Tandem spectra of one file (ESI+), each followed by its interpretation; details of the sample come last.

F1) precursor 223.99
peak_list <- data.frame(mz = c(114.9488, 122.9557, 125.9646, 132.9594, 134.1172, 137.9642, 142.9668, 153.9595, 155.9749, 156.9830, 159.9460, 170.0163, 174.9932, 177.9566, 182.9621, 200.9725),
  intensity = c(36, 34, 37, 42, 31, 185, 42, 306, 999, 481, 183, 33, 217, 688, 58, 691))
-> Likely inorganic or metal-containing ion. Estimated probability 0.80. Observed at 454 s.

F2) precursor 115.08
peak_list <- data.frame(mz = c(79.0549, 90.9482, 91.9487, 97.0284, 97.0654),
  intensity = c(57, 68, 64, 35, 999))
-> Unknown. Observed at 448 s.

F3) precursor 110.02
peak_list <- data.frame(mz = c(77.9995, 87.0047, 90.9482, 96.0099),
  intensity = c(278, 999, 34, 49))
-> Likely magnesium adduct ion: MgC2H4N3O+. A better scan would help confirm this. Estimated probability 0.90. Observed at 457 s.

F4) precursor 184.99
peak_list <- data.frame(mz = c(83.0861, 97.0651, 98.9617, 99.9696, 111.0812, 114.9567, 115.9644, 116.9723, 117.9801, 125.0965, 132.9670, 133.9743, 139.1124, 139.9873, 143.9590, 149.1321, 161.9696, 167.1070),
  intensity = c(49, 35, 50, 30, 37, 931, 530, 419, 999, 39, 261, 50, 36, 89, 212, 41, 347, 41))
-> Likely inorganic or metal-containing ion. Estimated probability 0.80. Observed at 465 s.

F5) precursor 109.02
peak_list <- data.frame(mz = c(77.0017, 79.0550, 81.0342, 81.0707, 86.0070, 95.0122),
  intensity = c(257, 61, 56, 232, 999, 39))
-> Unassigned. Observed at 455 s.

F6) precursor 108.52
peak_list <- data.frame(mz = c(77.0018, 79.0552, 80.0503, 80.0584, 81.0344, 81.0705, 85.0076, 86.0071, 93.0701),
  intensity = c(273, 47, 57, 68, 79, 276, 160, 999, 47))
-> No annotation. Observed at 464 s.

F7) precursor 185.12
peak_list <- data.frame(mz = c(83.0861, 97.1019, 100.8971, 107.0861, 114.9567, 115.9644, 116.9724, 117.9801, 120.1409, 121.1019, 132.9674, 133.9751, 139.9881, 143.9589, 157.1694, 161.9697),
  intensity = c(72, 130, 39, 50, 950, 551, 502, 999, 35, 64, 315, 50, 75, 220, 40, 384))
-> Likely inorganic or metal-containing ion. Estimated probability 0.80. Observed at 451 s.

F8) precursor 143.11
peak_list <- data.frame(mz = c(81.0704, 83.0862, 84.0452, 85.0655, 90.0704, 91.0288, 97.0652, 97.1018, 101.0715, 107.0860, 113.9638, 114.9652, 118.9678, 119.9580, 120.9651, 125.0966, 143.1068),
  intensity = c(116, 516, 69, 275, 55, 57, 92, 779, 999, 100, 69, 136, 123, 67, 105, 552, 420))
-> No confident match or formula. Observed at 450 s.

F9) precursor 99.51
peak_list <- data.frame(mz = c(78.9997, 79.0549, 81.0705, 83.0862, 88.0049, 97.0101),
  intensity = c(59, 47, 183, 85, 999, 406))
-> No confident match or formula. Observed at 457 s.

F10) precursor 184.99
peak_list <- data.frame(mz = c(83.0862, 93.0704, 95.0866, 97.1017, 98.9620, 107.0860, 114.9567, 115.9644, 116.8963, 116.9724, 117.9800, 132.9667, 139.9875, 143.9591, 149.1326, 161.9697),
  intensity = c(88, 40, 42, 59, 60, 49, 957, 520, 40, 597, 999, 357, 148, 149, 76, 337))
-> Likely inorganic or metal-containing ion. Estimated probability 0.80. Observed at 438 s.

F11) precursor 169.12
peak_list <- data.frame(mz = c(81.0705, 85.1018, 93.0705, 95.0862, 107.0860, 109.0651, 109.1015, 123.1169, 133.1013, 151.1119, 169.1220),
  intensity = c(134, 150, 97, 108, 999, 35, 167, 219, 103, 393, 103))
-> By mass alone: 95.0862 C7H11+, 93.0705 C7H9+, 85.1018 C6H13+. Observed at 443 s.

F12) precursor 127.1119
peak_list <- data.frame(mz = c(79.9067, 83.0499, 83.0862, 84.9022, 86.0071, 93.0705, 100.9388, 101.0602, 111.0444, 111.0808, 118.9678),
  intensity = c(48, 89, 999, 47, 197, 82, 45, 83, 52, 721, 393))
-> By mass alone: 83.0862 C6H11+, 83.0499 C5H7O+. Observed at 466 s.

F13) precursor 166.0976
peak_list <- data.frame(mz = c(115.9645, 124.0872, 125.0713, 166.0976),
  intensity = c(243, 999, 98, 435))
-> By mass alone: 124.0872 C6H10N3+. Observed at 441 s.

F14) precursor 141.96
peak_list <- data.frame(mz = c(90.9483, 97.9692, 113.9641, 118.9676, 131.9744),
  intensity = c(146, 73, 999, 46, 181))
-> Likely inorganic or metal-containing ion. Estimated probability 0.80. Observed at 439 s.

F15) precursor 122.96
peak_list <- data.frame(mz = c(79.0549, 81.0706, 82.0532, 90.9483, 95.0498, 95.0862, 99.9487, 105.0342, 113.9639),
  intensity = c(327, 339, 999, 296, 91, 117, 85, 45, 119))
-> No confident match or formula. Observed at 466 s.

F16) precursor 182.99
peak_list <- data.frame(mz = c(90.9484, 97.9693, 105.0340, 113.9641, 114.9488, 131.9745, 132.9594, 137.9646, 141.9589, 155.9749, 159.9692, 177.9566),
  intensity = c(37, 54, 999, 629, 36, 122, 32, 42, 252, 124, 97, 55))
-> Likely inorganic or metal-containing ion. Estimated probability 0.80. Observed at 467 s.

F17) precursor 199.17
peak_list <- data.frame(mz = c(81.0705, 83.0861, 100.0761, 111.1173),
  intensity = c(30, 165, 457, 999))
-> By mass alone: 111.1173 C8H15+, 83.0861 C6H11+. Observed at 444 s.

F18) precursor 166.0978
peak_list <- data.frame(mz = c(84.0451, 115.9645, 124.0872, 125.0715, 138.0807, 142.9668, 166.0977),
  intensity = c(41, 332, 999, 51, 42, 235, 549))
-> By mass alone: 125.0715 C6H9N2O+, 124.0872 C6H10N3+. Observed at 464 s.

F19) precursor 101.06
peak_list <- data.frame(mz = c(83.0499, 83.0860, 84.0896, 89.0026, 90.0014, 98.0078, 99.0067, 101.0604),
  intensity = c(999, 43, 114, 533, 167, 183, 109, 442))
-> By mass alone: 83.0499 C5H7O+. Observed at 460 s.

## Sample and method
Instrument: Q Exactive
Preparation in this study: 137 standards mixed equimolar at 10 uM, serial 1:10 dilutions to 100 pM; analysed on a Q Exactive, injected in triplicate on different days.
Method: Q Exactive
Run type: standard
Material: mixture of 137 standard compounds
Dose: 100 nM
Study: 137 Standarts QE No Background
Keywords: Calibration Curve, 137 Standards
